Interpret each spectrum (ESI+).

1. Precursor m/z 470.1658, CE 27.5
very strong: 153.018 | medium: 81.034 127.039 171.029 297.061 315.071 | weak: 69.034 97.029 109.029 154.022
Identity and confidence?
Tentatively O=C(OCC1OC(Oc2ccc(CCO)cc2)C(O)C(O)C1O)c1cc(O)c(O)c(O)c1 or a related isomer (C21H24O11, [M+NH4]+). (p = 0.52).
Candidates for C21H24O11 [M+NH4]+, with the chance of each: 10% 6'-O-Galloylsalidroside, O=C(OCC1OC(OCCc2ccc(O)cc2)C(O)C(O)C1O)c1cc(O)c(O)c(O)c1 | 10% O=C(OCC1OC(Oc2ccc(CCO)cc2)C(O)C(O)C1O)c1cc(O)c(O)c(O)c1 | 80% not listed

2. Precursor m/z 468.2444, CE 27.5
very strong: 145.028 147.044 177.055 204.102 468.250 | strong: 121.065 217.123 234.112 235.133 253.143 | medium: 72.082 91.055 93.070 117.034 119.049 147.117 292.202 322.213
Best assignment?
Fragments with one fitting formula: 147.117 C11H15+, 121.065 C8H9O+, 93.070 C7H9+, 91.055 C7H7+.

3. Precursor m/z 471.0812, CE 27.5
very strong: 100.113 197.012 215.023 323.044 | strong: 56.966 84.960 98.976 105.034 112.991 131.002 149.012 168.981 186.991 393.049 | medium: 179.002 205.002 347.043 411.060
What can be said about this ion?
Precursor loses C2H4O2 to 411.060. Fragments with one fitting formula: 100.113 C6H14N+.

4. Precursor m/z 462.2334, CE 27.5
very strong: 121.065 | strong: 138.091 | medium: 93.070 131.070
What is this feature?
Tentative composition C21H36NO10+. (p = 0.82).

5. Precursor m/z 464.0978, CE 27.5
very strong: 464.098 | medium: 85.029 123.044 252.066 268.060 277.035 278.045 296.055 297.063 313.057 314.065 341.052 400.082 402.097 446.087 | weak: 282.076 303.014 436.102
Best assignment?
Precursor loses H2O to 446.087, CH2O2 + H2O to 400.082. Tentative composition C24H18NO9+. (p = 0.59).

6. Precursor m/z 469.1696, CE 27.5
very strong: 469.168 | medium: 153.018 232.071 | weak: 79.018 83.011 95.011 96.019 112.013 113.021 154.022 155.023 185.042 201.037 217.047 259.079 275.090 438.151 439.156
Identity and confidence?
Tentatively COc1cc(C=CCO)cc(OC)c1OC(CO)COC1OC(CO)C(O)C(O)C1O or a related isomer (C20H30O11, [M+Na]+). Class: Organooxygen compounds. (p = 0.54).
Candidates for C20H30O11 [M+Na]+, with the chance of each: 54% COc1cc(C=CCO)cc(OC)c1OC(CO)COC1OC(CO)C(O)C(O)C1O | 46% not listed

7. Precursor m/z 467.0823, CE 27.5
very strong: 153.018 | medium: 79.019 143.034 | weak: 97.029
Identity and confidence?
Tentatively O=C(OCC1OC(OC(=O)c2cc(O)c(O)c(O)c2)C(O)C(O)C1O)c1cc(O)c(O)c(O)c1 or a related isomer (C20H20O14, [M+H-H2O]+). Class: Benzene and substituted derivatives. (p = 0.57).
Candidates for C20H20O14 [M+H-H2O]+, with the chance of each: 10% Hamamelitannin, O=C(OCC1OC(O)C(O)(COC(=O)c2cc(O)c(O)c(O)c2)C1O)c1cc(O)c(O)c(O)c1 | 9% O=C(OCC1OC(O)C(OC(=O)c2cc(O)c(O)c(O)c2)C(O)C1O)c1cc(O)c(O)c(O)c1 | 8% O=C(OCC1OC(OC(=O)c2cc(O)c(O)c(O)c2)C(O)C(O)C1O)c1cc(O)c(O)c(O)c1 | 6% O=CC(O)C(O)C(OC(=O)c1cc(O)c(O)c(O)c1)C(O)COC(=O)c1cc(O)c(O)c(O)c1 | 4% O=C(OCC1OC(O)C(O)C(OC(=O)c2cc(O)c(O)c(O)c2)C1O)c1cc(O)c(O)c(O)c1 | 63% not listed

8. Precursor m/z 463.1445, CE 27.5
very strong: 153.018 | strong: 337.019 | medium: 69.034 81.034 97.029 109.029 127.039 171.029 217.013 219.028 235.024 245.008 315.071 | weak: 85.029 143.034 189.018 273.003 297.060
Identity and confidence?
Likely formula C19H26O13 ([M+H]+, ion C19H27O13+). (p = 0.88).

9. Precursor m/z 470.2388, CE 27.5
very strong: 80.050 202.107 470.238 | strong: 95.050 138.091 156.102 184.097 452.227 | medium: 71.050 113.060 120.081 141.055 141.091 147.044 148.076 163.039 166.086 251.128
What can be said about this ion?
Likely formula C23H35NO9 ([M+H]+, ion C23H36NO9+). (p = 0.89).

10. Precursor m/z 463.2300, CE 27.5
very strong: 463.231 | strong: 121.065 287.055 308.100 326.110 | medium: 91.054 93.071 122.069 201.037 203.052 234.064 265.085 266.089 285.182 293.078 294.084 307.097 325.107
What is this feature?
Fragments with one fitting formula: 121.065 C8H9O+, 91.054 C7H7+.

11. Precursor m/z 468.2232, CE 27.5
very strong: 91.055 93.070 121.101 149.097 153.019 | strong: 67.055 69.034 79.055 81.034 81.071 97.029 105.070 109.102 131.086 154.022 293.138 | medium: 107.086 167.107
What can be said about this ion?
Tentative composition C23H34NO9+. The call may need more than this one scan. (p = 0.59).

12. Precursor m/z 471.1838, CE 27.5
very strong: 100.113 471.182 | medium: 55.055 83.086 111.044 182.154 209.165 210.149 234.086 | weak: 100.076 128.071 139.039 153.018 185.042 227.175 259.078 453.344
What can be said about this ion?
Tentative composition C20H32NaO11+. The call may need more than this one scan.

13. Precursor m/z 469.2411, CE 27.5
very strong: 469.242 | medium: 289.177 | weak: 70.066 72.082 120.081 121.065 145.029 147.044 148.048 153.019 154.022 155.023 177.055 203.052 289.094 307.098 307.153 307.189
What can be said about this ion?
Precursor loses C6H10O5 to 307.189, C6H12O6 to 289.177. Fragments with one fitting formula: 121.065 C8H9O+, 120.081 C8H10N+.

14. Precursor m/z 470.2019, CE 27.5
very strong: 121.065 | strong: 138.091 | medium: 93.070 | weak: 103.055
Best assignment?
Fragments with one fitting formula: 138.091 C8H12NO+, 121.065 C8H9O+, 93.070 C7H9+. Tentative formulas, best first: C22H32NO10+ 0.83. The first would be C22H28O10 as [M+NH4]+.

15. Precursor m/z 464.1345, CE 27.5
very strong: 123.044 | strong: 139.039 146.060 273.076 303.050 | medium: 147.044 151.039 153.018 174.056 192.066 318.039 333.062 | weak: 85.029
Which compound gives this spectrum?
Fragments with one fitting formula: 139.039 C7H7O3+, 123.044 C7H7O2+. Tentative formulas, best first: C25H22NO8+ 0.86.

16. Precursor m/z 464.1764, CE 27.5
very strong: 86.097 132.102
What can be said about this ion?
Tentative composition C19H30NO12+. (p = 0.54).

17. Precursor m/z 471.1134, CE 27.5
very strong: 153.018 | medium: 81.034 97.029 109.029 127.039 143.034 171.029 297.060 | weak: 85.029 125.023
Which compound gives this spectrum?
Tentatively COc1cc(OC2OC(COC(=O)c3cc(O)c(O)c(O)c3)C(O)C(O)C2O)cc(O)c1O or a related isomer (C20H22O13, [M+H]+). (p = 0.52).

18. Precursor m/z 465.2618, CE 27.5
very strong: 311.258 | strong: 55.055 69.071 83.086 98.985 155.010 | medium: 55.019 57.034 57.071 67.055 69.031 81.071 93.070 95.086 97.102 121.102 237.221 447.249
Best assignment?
Likely the lipid LPG 16:1 (C22H43O9P, [M+H-H2O]+). (p = 0.70).

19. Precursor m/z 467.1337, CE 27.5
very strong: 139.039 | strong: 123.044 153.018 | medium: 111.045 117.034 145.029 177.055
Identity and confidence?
Fragments with one fitting formula: 139.039 C7H7O3+, 123.044 C7H7O2+, 111.045 C6H7O2+.

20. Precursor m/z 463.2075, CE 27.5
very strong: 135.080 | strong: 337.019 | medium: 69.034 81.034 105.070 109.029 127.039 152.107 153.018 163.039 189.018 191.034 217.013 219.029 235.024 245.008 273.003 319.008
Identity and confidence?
Fragments with one fitting formula: 152.107 C9H14NO+, 135.080 C9H11O+, 127.039 C6H7O3+, 109.029 C6H5O2+, 105.070 C8H9+.

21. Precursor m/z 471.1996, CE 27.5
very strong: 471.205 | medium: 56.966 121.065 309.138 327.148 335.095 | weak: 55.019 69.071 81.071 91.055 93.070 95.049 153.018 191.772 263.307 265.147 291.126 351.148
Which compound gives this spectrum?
Fragments with one fitting formula: 121.065 C8H9O+, 95.049 C6H7O+, 93.070 C7H9+, 91.055 C7H7+, 81.071 C6H9+.

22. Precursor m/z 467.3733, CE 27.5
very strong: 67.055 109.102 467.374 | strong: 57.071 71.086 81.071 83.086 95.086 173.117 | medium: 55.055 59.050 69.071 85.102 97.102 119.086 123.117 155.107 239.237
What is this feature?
Tentative composition C28H51O5+. (p = 0.81).

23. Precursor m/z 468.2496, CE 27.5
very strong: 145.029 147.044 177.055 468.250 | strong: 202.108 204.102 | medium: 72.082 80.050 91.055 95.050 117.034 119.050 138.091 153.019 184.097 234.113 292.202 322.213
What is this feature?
Tentatively COc1cc(C=CC(=O)NCCCNCCCCNC(=O)C=Cc2ccc(O)cc2)ccc1O or a related isomer (C26H33N3O5, [M+H]+). (p = 0.52).
Candidates for C26H33N3O5 [M+H]+, with the chance of each: 18% COc1cc(C=CC(=O)N(CCCCN)CCCNC(=O)C=Cc2ccc(O)cc2)ccc1O | 10% COc1cc(C=CC(=O)NCCCN(CCCCN)C(=O)C=Cc2ccc(O)cc2)ccc1O | 4% COc1cc(C=CC(=O)NCCCCNCCCNC(=O)C=Cc2ccc(O)cc2)ccc1O | 4% COc1cc(C=CC(=O)NCCCNCCCCNC(=O)C=Cc2ccc(O)cc2)ccc1O | 64% not listed

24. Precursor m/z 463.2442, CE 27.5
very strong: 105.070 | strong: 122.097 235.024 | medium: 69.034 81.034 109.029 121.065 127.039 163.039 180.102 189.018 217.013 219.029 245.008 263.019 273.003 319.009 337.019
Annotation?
Fragments with one fitting formula: 127.039 C6H7O3+, 122.097 C8H12N+, 121.065 C8H9O+, 109.029 C6H5O2+, 105.070 C8H9+. Tentative formulas, best first: C24H35N2O7+ 0.31.

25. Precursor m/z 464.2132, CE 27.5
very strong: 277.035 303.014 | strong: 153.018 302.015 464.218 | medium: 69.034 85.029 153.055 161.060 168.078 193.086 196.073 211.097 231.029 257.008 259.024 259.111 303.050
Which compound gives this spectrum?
Fragments with one fitting formula: 153.055 C8H9O3+.

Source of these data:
Study organism: Persicaria chinensis
Instrument: Q Exactive
Study: Reference metabolome of Persicaria chinensis, several tissues, redundant spectra removed
